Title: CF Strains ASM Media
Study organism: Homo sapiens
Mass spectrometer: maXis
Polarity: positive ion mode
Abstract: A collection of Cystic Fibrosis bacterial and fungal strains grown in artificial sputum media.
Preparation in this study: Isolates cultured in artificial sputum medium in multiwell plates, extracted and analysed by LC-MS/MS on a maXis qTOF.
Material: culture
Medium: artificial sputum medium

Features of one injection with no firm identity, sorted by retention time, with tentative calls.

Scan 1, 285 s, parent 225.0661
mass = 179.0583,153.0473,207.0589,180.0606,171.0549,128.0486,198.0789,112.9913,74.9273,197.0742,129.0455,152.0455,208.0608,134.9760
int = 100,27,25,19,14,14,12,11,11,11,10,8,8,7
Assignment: The ion is C13H9N2O2+. A better scan would help confirm this.

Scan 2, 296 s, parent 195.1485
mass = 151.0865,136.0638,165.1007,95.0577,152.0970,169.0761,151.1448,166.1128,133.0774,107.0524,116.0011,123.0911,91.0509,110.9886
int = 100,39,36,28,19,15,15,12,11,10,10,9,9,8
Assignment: Best ion formula, uncertain: C11H19N2O+. The call may need more than this one scan.

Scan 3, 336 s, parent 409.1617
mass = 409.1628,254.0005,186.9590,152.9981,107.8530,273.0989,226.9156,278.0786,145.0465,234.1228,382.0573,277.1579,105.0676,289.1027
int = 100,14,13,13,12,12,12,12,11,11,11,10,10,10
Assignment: Best ion formula, uncertain: C22H26NaO6+.
